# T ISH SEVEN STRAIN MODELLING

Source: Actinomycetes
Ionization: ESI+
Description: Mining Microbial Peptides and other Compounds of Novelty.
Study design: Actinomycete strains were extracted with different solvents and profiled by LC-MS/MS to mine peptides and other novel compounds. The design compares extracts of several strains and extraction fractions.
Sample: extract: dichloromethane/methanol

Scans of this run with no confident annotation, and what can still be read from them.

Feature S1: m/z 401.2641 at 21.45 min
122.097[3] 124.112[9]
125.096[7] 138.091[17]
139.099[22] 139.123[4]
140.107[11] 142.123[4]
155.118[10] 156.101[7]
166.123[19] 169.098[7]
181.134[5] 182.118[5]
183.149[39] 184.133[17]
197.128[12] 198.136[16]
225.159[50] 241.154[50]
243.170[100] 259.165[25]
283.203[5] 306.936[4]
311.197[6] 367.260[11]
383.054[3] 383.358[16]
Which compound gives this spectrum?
Ion C20H37N2O6+, likely [M+H]+ of C20H36N2O6; structure open. This scan alone may not settle the call.
Peak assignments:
- 124.112: C8H14N+
- 125.096: C8H13O+
- 138.091: C8H12NO+
- 139.123: C8H15N2+
- 142.123: C8H16NO+
- 155.118: C8H15N2O+
- 156.101: C8H14NO2+
- 166.123: C10H16NO+
- 169.098: C8H13N2O2+
- 183.149: C10H19N2O+
- 184.133: C10H18NO2+
- 197.128: C10H17N2O2+
- 225.159: C12H21N2O2+ (loss of C8H16O4)
- 241.154: C12H21N2O3+ (loss of C8H16O3)
- 243.170: C12H23N2O3+ (loss of C8H14O3)
- 259.165: C12H23N2O4+ (loss of C8H14O2)
- 283.203: C15H27N2O3+ (loss of C5H10O3)
- 311.197: C16H27N2O4+ (loss of C4H10O2)

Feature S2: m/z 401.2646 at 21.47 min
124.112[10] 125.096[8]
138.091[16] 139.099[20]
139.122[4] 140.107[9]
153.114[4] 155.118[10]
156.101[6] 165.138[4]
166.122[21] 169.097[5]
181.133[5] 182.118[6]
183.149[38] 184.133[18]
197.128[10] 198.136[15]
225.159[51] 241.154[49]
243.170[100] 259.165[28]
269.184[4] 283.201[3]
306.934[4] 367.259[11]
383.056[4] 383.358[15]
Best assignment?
Ion C20H37N2O6+, likely [M+H]+ of C20H36N2O6; structure open.
Peak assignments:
- 124.112: C8H14N+
- 125.096: C8H13O+
- 138.091: C8H12NO+
- 155.118: C8H15N2O+
- 156.101: C8H14NO2+
- 166.122: C10H16NO+
- 169.097: C8H13N2O2+
- 183.149: C10H19N2O+
- 184.133: C10H18NO2+
- 197.128: C10H17N2O2+
- 225.159: C12H21N2O2+ (loss of C8H16O4)
- 241.154: C12H21N2O3+ (loss of C8H16O3)
- 243.170: C12H23N2O3+ (loss of C8H14O3)
- 259.165: C12H23N2O4+ (loss of C8H14O2)

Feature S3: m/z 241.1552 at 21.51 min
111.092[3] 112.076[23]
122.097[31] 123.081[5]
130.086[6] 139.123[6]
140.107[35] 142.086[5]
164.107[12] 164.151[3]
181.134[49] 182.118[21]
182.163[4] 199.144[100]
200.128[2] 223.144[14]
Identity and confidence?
Ion C12H21N2O3+, likely [M+H]+ of C12H20N2O3; structure open.
Peak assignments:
- 112.076: C6H10NO+ (loss of C6H11NO2)
- 122.097: C8H12N+ (loss of C4H9NO3)
- 123.081: C8H11O+ (loss of C4H10N2O2)
- 130.086: C6H12NO2+ (loss of C6H9NO)
- 139.123: C8H15N2+ (loss of C4H6O3)
- 142.086: C7H12NO2+ (loss of C5H9NO)
- 164.107: C10H14NO+ (loss of C2H7NO2)
- 199.144: C10H19N2O2+ (loss of C2H2O)
- 223.144: C12H19N2O2+ (loss of H2O)

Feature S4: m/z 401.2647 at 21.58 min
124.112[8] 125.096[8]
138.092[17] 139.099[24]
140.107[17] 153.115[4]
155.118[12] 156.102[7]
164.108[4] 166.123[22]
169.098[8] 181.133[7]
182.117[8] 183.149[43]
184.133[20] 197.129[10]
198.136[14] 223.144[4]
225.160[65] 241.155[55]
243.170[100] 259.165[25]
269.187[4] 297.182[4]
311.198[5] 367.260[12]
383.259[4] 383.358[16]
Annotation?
Ion C20H37N2O6+, likely [M+H]+ of C20H36N2O6; structure open.
Peak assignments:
- 124.112: C8H14N+
- 125.096: C8H13O+
- 138.092: C8H12NO+
- 155.118: C8H15N2O+
- 156.102: C8H14NO2+
- 166.123: C10H16NO+
- 169.098: C8H13N2O2+
- 183.149: C10H19N2O+
- 184.133: C10H18NO2+
- 197.129: C10H17N2O2+
- 225.160: C12H21N2O2+ (loss of C8H16O4)
- 241.155: C12H21N2O3+ (loss of C8H16O3)
- 243.170: C12H23N2O3+ (loss of C8H14O3)
- 259.165: C12H23N2O4+ (loss of C8H14O2)
- 297.182: C15H25N2O4+ (loss of C5H12O2)
- 311.198: C16H27N2O4+ (loss of C4H10O2)

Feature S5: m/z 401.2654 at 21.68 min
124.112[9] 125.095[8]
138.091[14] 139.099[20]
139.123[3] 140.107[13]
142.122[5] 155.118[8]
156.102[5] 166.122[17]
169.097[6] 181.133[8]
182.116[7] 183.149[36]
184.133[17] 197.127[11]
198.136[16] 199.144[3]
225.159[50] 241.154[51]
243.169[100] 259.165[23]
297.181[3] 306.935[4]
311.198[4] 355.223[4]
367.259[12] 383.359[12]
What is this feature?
Ion C20H37N2O6+, likely [M+H]+ of C20H36N2O6; structure open.
Peak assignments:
- 124.112: C8H14N+
- 125.095: C8H13O+
- 138.091: C8H12NO+
- 142.122: C8H16NO+
- 155.118: C8H15N2O+
- 156.102: C8H14NO2+
- 166.122: C10H16NO+
- 169.097: C8H13N2O2+
- 183.149: C10H19N2O+
- 184.133: C10H18NO2+
- 197.127: C10H17N2O2+
- 225.159: C12H21N2O2+ (loss of C8H16O4)
- 241.154: C12H21N2O3+ (loss of C8H16O3)
- 243.169: C12H23N2O3+ (loss of C8H14O3)
- 259.165: C12H23N2O4+ (loss of C8H14O2)
- 355.223: C18H31N2O5+ (loss of C2H6O)

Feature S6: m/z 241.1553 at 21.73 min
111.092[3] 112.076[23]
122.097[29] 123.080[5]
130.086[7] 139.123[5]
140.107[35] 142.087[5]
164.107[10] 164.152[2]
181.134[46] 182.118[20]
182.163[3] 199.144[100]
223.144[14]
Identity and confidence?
Ion C12H21N2O3+, likely [M+H]+ of C12H20N2O3; structure open.
Peak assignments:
- 112.076: C6H10NO+ (loss of C6H11NO2)
- 122.097: C8H12N+ (loss of C4H9NO3)
- 123.080: C8H11O+ (loss of C4H10N2O2)
- 130.086: C6H12NO2+ (loss of C6H9NO)
- 139.123: C8H15N2+ (loss of C4H6O3)
- 142.087: C7H12NO2+ (loss of C5H9NO)
- 164.107: C10H14NO+ (loss of C2H7NO2)
- 199.144: C10H19N2O2+ (loss of C2H2O)
- 223.144: C12H19N2O2+ (loss of H2O)

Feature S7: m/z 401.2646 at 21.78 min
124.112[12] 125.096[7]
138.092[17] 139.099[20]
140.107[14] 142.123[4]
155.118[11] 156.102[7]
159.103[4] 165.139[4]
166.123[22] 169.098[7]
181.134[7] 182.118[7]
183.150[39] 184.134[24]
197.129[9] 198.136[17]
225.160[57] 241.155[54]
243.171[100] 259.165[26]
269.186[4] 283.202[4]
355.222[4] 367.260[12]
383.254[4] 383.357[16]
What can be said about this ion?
Ion C20H37N2O6+, likely [M+H]+ of C20H36N2O6; structure open.
Peak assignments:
- 124.112: C8H14N+
- 125.096: C8H13O+
- 138.092: C8H12NO+
- 142.123: C8H16NO+
- 155.118: C8H15N2O+
- 156.102: C8H14NO2+
- 165.139: C10H17N2+
- 166.123: C10H16NO+
- 169.098: C8H13N2O2+
- 183.150: C10H19N2O+
- 184.134: C10H18NO2+
- 197.129: C10H17N2O2+
- 225.160: C12H21N2O2+ (loss of C8H16O4)
- 241.155: C12H21N2O3+ (loss of C8H16O3)
- 243.171: C12H23N2O3+ (loss of C8H14O3)
- 259.165: C12H23N2O4+ (loss of C8H14O2)
- 269.186: C14H25N2O3+ (loss of C6H12O3)

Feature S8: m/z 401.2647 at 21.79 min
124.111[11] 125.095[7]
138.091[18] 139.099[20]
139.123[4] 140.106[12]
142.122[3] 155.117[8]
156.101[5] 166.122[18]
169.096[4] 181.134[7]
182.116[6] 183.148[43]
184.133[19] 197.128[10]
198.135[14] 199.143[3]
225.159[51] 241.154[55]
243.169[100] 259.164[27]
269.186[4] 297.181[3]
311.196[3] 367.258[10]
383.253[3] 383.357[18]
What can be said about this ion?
Ion C20H37N2O6+, likely [M+H]+ of C20H36N2O6; structure open.
Peak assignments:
- 124.111: C8H14N+
- 125.095: C8H13O+
- 138.091: C8H12NO+
- 139.123: C8H15N2+
- 155.117: C8H15N2O+
- 156.101: C8H14NO2+
- 166.122: C10H16NO+
- 169.096: C8H13N2O2+
- 183.148: C10H19N2O+
- 184.133: C10H18NO2+
- 197.128: C10H17N2O2+
- 225.159: C12H21N2O2+ (loss of C8H16O4)
- 241.154: C12H21N2O3+ (loss of C8H16O3)
- 243.169: C12H23N2O3+ (loss of C8H14O3)
- 259.164: C12H23N2O4+ (loss of C8H14O2)

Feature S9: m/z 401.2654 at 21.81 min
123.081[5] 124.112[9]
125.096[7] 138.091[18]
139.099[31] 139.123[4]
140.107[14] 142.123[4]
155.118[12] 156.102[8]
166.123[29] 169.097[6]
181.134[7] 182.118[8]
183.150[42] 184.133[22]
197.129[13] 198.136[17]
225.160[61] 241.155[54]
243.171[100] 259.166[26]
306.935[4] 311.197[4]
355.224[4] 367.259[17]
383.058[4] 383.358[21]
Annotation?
Ion C20H37N2O6+, likely [M+H]+ of C20H36N2O6; structure open.
Peak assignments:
- 123.081: C8H11O+
- 124.112: C8H14N+
- 125.096: C8H13O+
- 138.091: C8H12NO+
- 139.123: C8H15N2+
- 142.123: C8H16NO+
- 155.118: C8H15N2O+
- 156.102: C8H14NO2+
- 166.123: C10H16NO+
- 169.097: C8H13N2O2+
- 183.150: C10H19N2O+
- 184.133: C10H18NO2+
- 197.129: C10H17N2O2+
- 225.160: C12H21N2O2+ (loss of C8H16O4)
- 241.155: C12H21N2O3+ (loss of C8H16O3)
- 243.171: C12H23N2O3+ (loss of C8H14O3)
- 259.166: C12H23N2O4+ (loss of C8H14O2)

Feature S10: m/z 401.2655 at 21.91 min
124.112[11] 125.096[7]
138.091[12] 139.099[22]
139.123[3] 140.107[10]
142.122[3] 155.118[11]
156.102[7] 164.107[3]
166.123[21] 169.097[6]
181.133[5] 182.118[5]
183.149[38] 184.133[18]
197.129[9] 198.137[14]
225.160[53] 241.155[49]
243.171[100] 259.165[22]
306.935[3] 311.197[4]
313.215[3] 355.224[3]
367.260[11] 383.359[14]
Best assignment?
Ion C20H37N2O6+, likely [M+H]+ of C20H36N2O6; structure open.
Peak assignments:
- 124.112: C8H14N+
- 125.096: C8H13O+
- 138.091: C8H12NO+
- 155.118: C8H15N2O+
- 156.102: C8H14NO2+
- 166.123: C10H16NO+
- 169.097: C8H13N2O2+
- 183.149: C10H19N2O+
- 184.133: C10H18NO2+
- 197.129: C10H17N2O2+
- 225.160: C12H21N2O2+ (loss of C8H16O4)
- 241.155: C12H21N2O3+ (loss of C8H16O3)
- 243.171: C12H23N2O3+ (loss of C8H14O3)
- 259.165: C12H23N2O4+ (loss of C8H14O2)

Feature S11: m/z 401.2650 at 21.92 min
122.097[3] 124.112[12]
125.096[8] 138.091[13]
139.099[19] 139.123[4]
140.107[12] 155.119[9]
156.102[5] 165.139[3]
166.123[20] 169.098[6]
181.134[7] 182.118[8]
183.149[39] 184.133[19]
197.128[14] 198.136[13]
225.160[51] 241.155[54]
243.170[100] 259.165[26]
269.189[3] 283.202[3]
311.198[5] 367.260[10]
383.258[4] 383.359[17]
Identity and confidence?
Ion C20H37N2O6+, likely [M+H]+ of C20H36N2O6; structure open.
Peak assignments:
- 124.112: C8H14N+
- 125.096: C8H13O+
- 138.091: C8H12NO+
- 155.119: C8H15N2O+
- 156.102: C8H14NO2+
- 166.123: C10H16NO+
- 169.098: C8H13N2O2+
- 183.149: C10H19N2O+
- 184.133: C10H18NO2+
- 197.128: C10H17N2O2+
- 225.160: C12H21N2O2+ (loss of C8H16O4)
- 241.155: C12H21N2O3+ (loss of C8H16O3)
- 243.170: C12H23N2O3+ (loss of C8H14O3)
- 259.165: C12H23N2O4+ (loss of C8H14O2)
- 311.198: C16H27N2O4+ (loss of C4H10O2)

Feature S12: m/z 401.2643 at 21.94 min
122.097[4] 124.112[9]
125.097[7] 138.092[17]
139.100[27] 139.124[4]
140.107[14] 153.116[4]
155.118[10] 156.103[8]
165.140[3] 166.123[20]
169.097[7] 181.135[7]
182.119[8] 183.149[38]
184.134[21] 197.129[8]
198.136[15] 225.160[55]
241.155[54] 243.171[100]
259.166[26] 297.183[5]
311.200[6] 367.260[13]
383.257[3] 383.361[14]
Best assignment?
Ion C20H37N2O6+, likely [M+H]+ of C20H36N2O6; structure open.
Peak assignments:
- 124.112: C8H14N+
- 125.097: C8H13O+
- 138.092: C8H12NO+
- 155.118: C8H15N2O+
- 156.103: C8H14NO2+
- 166.123: C10H16NO+
- 169.097: C8H13N2O2+
- 183.149: C10H19N2O+
- 184.134: C10H18NO2+
- 197.129: C10H17N2O2+
- 225.160: C12H21N2O2+ (loss of C8H16O4)
- 241.155: C12H21N2O3+ (loss of C8H16O3)
- 243.171: C12H23N2O3+ (loss of C8H14O3)
- 259.166: C12H23N2O4+ (loss of C8H14O2)

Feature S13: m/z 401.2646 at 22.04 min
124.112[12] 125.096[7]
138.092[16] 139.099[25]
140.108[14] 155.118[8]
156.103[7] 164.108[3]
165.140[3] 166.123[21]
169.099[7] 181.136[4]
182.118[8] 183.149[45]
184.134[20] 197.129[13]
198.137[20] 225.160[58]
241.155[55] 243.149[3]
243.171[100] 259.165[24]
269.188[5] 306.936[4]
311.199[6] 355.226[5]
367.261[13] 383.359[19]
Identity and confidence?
Ion C20H37N2O6+, likely [M+H]+ of C20H36N2O6; structure open.
Peak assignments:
- 124.112: C8H14N+
- 125.096: C8H13O+
- 138.092: C8H12NO+
- 155.118: C8H15N2O+
- 166.123: C10H16NO+
- 183.149: C10H19N2O+
- 184.134: C10H18NO2+
- 197.129: C10H17N2O2+
- 225.160: C12H21N2O2+ (loss of C8H16O4)
- 241.155: C12H21N2O3+ (loss of C8H16O3)
- 243.171: C12H23N2O3+ (loss of C8H14O3)
- 259.165: C12H23N2O4+ (loss of C8H14O2)
- 269.188: C19H25O+ (loss of CH12N2O5)

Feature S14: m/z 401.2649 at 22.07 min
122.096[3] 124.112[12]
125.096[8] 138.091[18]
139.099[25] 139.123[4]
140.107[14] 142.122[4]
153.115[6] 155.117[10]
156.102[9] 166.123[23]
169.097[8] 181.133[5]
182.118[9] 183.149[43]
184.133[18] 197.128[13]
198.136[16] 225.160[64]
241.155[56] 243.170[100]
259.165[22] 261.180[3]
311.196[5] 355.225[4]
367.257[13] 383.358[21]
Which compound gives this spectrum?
Ion C20H37N2O6+, likely [M+H]+ of C20H36N2O6; structure open.
Peak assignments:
- 124.112: C8H14N+
- 125.096: C8H13O+
- 138.091: C8H12NO+
- 142.122: C8H16NO+
- 155.117: C8H15N2O+
- 156.102: C8H14NO2+
- 166.123: C10H16NO+
- 169.097: C8H13N2O2+
- 183.149: C10H19N2O+
- 184.133: C10H18NO2+
- 197.128: C10H17N2O2+
- 225.160: C12H21N2O2+ (loss of C8H16O4)
- 241.155: C12H21N2O3+ (loss of C8H16O3)
- 243.170: C12H23N2O3+ (loss of C8H14O3)
- 259.165: C12H23N2O4+ (loss of C8H14O2)
- 311.196: C16H27N2O4+ (loss of C4H10O2)

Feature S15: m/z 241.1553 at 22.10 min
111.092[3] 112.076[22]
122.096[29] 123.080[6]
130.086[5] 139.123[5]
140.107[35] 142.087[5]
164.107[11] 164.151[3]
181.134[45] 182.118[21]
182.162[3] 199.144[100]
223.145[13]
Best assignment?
Ion C12H21N2O3+, likely [M+H]+ of C12H20N2O3; structure open.
Peak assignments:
- 112.076: C6H10NO+ (loss of C6H11NO2)
- 122.096: C8H12N+ (loss of C4H9NO3)
- 123.080: C8H11O+ (loss of C4H10N2O2)
- 130.086: C6H12NO2+ (loss of C6H9NO)
- 139.123: C8H15N2+ (loss of C4H6O3)
- 142.087: C7H12NO2+ (loss of C5H9NO)
- 164.107: C10H14NO+ (loss of C2H7NO2)
- 199.144: C10H19N2O2+ (loss of C2H2O)
- 223.145: C12H19N2O2+ (loss of H2O)

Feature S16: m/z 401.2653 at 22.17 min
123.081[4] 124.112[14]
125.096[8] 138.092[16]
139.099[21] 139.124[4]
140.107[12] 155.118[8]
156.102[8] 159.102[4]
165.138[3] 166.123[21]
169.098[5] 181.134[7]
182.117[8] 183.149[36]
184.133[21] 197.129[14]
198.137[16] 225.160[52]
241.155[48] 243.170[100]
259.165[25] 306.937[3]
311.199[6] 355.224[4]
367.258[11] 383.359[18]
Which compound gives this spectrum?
Ion C20H37N2O6+, likely [M+H]+ of C20H36N2O6; structure open.
Peak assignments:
- 124.112: C8H14N+
- 125.096: C8H13O+
- 138.092: C8H12NO+
- 155.118: C8H15N2O+
- 156.102: C8H14NO2+
- 166.123: C10H16NO+
- 169.098: C8H13N2O2+
- 183.149: C10H19N2O+
- 184.133: C10H18NO2+
- 197.129: C10H17N2O2+
- 225.160: C12H21N2O2+ (loss of C8H16O4)
- 241.155: C12H21N2O3+ (loss of C8H16O3)
- 243.170: C12H23N2O3+ (loss of C8H14O3)
- 259.165: C12H23N2O4+ (loss of C8H14O2)

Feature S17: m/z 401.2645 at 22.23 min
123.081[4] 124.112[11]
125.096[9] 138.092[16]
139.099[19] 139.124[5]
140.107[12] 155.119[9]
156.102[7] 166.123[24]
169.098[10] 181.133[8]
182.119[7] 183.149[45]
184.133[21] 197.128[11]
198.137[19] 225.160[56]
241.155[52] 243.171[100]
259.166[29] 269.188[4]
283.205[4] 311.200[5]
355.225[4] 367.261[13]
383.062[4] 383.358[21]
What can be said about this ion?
Ion C20H37N2O6+, likely [M+H]+ of C20H36N2O6; structure open.
Peak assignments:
- 123.081: C8H11O+
- 124.112: C8H14N+
- 125.096: C8H13O+
- 138.092: C8H12NO+
- 139.124: C8H15N2+
- 155.119: C8H15N2O+
- 156.102: C8H14NO2+
- 166.123: C10H16NO+
- 183.149: C10H19N2O+
- 184.133: C10H18NO2+
- 197.128: C10H17N2O2+
- 225.160: C12H21N2O2+ (loss of C8H16O4)
- 241.155: C12H21N2O3+ (loss of C8H16O3)
- 243.171: C12H23N2O3+ (loss of C8H14O3)
- 259.166: C12H23N2O4+ (loss of C8H14O2)
- 269.188: C19H25O+ (loss of CH12N2O5)

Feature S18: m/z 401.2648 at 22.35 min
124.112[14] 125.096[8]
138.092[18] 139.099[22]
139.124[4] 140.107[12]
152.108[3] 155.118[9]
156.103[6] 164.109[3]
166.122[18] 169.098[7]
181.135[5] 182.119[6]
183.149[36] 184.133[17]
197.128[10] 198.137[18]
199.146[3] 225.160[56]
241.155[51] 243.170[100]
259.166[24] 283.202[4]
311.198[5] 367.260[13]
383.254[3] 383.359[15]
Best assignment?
Ion C20H37N2O6+, likely [M+H]+ of C20H36N2O6; structure open.
Peak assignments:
- 124.112: C8H14N+
- 125.096: C8H13O+
- 138.092: C8H12NO+
- 139.124: C8H15N2+
- 155.118: C8H15N2O+
- 156.103: C8H14NO2+
- 166.122: C10H16NO+
- 169.098: C8H13N2O2+
- 183.149: C10H19N2O+
- 184.133: C10H18NO2+
- 197.128: C10H17N2O2+
- 225.160: C12H21N2O2+ (loss of C8H16O4)
- 241.155: C12H21N2O3+ (loss of C8H16O3)
- 243.170: C12H23N2O3+ (loss of C8H14O3)
- 259.166: C12H23N2O4+ (loss of C8H14O2)
- 283.202: C15H27N2O3+ (loss of C5H10O3)
- 311.198: C16H27N2O4+ (loss of C4H10O2)

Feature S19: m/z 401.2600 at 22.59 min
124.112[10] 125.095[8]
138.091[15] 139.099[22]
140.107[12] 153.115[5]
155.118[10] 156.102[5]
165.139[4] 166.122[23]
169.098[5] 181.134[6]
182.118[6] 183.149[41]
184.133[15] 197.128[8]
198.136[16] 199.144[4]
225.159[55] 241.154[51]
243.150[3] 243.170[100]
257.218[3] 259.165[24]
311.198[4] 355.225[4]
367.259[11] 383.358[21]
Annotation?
Fragments with one fitting formula: 156.102 C8H14NO2+, 124.112 C8H14N+.
